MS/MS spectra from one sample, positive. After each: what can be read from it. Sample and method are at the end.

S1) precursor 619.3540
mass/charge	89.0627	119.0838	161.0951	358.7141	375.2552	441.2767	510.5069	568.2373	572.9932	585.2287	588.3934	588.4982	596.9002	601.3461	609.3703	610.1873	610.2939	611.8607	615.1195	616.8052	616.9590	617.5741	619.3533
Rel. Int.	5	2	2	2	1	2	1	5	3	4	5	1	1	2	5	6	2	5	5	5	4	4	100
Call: Tentative composition C27H55O15+. This ion alone may not settle the call. Retention time: 10.0 min.

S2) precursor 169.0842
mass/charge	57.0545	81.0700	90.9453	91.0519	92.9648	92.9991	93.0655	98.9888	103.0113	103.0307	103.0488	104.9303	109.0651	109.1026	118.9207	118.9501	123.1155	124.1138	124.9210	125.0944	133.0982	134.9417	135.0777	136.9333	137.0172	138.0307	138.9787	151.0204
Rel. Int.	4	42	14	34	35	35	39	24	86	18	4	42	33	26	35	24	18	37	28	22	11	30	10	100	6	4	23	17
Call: Precursor loses CO2 to 125.0944. Retention time: 10.2 min.

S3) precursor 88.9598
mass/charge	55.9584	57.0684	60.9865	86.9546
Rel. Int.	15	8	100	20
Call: Likely inorganic or metal-containing ion. Estimated probability 0.80. Retention time: 10.2 min.

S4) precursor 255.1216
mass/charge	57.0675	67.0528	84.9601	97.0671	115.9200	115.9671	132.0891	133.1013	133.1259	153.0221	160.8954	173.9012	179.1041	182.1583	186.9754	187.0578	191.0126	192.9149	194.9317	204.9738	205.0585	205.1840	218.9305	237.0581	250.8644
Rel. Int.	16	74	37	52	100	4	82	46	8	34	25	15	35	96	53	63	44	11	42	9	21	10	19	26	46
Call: Precursor loses C5H8 to 187.0578. Retention time: 10.2 min.

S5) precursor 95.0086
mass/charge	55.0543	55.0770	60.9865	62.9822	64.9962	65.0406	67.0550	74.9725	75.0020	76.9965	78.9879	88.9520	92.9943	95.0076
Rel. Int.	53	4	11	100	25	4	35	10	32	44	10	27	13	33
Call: Precursor loses HF to 75.0020, CH4O to 62.9822. Retention time: 10.3 min.

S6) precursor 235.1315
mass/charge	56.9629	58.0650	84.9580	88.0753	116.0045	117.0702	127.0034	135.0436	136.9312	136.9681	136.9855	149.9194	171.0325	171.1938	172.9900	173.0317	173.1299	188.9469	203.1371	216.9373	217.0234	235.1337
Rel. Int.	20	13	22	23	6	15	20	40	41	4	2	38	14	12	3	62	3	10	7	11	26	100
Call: No confident match or formula. Retention time: 10.3 min.

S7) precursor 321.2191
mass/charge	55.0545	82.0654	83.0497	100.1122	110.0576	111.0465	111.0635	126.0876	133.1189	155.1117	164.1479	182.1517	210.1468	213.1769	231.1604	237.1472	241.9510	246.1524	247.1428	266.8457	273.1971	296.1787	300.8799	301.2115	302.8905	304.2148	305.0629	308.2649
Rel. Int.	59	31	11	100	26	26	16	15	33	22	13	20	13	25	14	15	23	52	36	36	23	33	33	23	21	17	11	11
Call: Precursor loses HF to 301.2115. Retention time: 10.4 min.

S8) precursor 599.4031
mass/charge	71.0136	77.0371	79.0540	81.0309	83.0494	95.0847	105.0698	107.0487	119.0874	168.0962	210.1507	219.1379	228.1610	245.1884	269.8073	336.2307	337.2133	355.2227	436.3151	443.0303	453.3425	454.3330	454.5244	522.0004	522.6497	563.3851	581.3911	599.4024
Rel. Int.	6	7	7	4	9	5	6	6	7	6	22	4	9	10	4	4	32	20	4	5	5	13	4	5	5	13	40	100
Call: Ion C30H55N4O8+, likely [M+H]+ of C30H54N4O8; structure open. A better scan would help confirm this. Estimated probability 0.91. Retention time: 10.5 min.
Peak formulas, by exact mass: m/z 599.4024 precursor; m/z 581.3911 C30H53N4O7+; m/z 563.3851 C30H51N4O6+; m/z 454.3330 C29H44NO3+; m/z 355.2227 C18H31N2O5+; m/z 337.2133 C18H29N2O4+; m/z 245.1884 C15H23N3+•; m/z 228.1610 C12H22NO3+; m/z 219.1379 C14H19O2+; m/z 107.0487 C7H7O+; m/z 105.0698 C8H9+; m/z 95.0847 C7H11+; m/z 83.0494 C5H7O+; m/z 79.0540 C6H7+; m/z 71.0136 C3H3O2+
Candidates for C30H54N4O8 [M+H]+, with the chance of each: 11% O=C(O)CCCCC(=O)NCCCCCCNC(=O)CCCCC(=O)NCCCCCCNC(=O)CCCCC(=O)O (in silico); 5% O=C(O)CCCCCNC(=O)CCCCCNC(=O)CCCCCNC(=O)CCCCCNC(=O)CCCCC(=O)O; 3% O=C(O)CCCCCNC(=O)CCCCCNC(=O)CCCCC(=O)NCCCCCC(=O)NCCCCCC(=O)O; 81% not listed

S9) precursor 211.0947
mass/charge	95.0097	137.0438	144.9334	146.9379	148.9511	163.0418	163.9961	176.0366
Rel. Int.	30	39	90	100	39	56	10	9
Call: Tentative composition C9H16NaO4+. This ion alone may not settle the call. Some main peaks are unassigned, so the spectrum may be mixed. Retention time: 10.5 min.

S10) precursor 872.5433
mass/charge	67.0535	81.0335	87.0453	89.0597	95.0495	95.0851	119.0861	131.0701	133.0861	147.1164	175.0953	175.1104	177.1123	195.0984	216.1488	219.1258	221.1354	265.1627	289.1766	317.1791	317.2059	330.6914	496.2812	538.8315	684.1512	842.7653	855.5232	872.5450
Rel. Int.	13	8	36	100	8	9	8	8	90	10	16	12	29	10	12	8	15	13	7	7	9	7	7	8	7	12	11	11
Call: [M+NH4]+ of C38H78O20, probably OCCOCCOCCOCCOCCOCCOCCOCCOCCOCCOCCOCCOCCOCCOCCOCCOCCOCCOCCO. Estimated probability 0.72. Retention time: 10.6 min.
Peak formulas, by exact mass: m/z 872.5450 precursor; m/z 177.1123 C8H17O4+ from *CCOCCOCCOCCO; m/z 147.1164 C11H15+; m/z 133.0861 C6H13O3+ from *CCOCCOCCO; m/z 131.0701 C6H11O3+; m/z 119.0861 C9H11+; m/z 95.0851 C7H11+; m/z 95.0495 C6H7O+; m/z 89.0597 C4H9O2+ from *CCOCCO; m/z 81.0335 C5H5O+; m/z 67.0535 C5H7+
Candidates for C38H78O20 [M+NH4]+, with the chance of each: 72% OCCOCCOCCOCCOCCOCCOCCOCCOCCOCCOCCOCCOCCOCCOCCOCCOCCOCCOCCO; 28% not listed

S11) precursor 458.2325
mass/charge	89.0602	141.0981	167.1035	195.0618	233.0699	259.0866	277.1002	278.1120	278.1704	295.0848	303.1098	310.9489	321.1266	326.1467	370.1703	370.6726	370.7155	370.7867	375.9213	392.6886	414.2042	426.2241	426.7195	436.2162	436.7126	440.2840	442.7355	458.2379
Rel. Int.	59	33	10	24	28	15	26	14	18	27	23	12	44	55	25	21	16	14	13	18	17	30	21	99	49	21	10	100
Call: Precursor loses C6H12O6 to 278.1704. Retention time: 10.7 min.

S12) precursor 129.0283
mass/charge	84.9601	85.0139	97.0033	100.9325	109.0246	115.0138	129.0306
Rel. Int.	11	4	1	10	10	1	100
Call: Likely inorganic or metal-containing ion. Estimated probability 0.80. Retention time: 10.9 min.

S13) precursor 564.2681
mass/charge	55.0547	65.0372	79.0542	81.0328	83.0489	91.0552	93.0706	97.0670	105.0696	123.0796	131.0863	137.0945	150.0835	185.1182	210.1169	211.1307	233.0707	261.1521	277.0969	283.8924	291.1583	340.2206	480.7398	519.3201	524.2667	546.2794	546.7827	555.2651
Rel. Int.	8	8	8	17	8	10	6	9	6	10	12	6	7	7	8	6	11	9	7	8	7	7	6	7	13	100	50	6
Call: No confident match or formula. Retention time: 11.3 min.

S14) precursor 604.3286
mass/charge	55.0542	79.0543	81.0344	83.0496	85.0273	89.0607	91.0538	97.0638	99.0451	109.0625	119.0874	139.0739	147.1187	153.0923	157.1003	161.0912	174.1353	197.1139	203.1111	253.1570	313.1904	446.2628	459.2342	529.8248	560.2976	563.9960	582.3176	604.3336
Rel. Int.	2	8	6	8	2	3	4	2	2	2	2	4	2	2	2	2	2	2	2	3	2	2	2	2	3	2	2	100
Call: Not annotated. Retention time: 11.5 min.

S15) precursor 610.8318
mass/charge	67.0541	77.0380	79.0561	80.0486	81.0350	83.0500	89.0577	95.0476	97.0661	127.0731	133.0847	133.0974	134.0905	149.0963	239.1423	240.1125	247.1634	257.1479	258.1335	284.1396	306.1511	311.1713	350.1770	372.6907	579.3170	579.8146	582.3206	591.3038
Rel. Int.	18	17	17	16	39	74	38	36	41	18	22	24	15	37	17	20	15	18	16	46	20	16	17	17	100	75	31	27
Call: No confident match or formula. Retention time: 11.5 min.

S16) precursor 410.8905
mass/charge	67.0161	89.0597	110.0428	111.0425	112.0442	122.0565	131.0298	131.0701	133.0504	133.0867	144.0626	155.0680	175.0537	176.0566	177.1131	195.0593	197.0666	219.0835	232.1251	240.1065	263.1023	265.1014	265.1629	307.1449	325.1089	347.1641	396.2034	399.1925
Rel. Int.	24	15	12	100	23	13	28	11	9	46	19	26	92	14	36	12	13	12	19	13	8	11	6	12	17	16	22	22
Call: No annotation. Retention time: 11.6 min.

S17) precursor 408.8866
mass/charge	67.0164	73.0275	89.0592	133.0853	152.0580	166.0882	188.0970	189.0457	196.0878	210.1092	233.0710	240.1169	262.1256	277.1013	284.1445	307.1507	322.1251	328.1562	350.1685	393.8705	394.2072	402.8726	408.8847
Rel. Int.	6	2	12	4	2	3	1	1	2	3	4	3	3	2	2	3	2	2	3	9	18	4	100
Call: No annotation. Retention time: 11.6 min.

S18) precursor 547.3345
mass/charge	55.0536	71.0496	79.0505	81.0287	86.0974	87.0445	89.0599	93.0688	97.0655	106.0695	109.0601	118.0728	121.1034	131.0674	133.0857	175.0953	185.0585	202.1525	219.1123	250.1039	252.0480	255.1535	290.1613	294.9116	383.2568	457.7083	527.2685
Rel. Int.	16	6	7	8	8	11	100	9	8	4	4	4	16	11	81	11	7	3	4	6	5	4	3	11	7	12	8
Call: [M+H]+ of C24H50O13, probably dodecaethylene glycol, OCCOCCOCCOCCOCCOCCOCCOCCOCCOCCOCCOCCO. Likely class: Organooxygen compounds. Estimated probability 0.83. Retention time: 11.7 min.
Peak formulas, by exact mass: m/z 133.0857 C6H13O3+ from *CCOCCOCCO; m/z 97.0655 C6H9O+; m/z 89.0599 C4H9O2+ from *CCOCCO; m/z 87.0445 C4H7O2+; m/z 71.0496 C4H7O+; m/z 55.0536 C4H7+
Candidates for C24H50O13 [M+H]+, with the chance of each: 83% dodecaethylene glycol, OCCOCCOCCOCCOCCOCCOCCOCCOCCOCCOCCOCCO; 4% OCCOCCOCCOCCOCCOCCCCOCCOCCOCCOCCOCCOO; 13% not listed

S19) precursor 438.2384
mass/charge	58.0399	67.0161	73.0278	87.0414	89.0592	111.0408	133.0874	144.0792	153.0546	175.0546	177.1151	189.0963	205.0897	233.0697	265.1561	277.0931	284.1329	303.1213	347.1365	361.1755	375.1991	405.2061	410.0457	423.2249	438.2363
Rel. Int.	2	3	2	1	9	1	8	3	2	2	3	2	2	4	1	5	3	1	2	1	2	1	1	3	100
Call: No annotation. Retention time: 11.8 min.

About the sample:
Species: Mus musculus
MS platform: 6545 Q-TOF LC/MS
Study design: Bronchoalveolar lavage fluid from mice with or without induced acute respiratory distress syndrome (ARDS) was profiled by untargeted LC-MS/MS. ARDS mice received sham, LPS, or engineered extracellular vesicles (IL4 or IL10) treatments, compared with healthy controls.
Health: ARDS
Latitude and longitude as deposited: 40.00 N, 83.02 W
Material: bronchoalveolar lavage fluid
Extract: chloroform-methanol-water (1:3:1)
Treatment: ARDS, sham treatment
Data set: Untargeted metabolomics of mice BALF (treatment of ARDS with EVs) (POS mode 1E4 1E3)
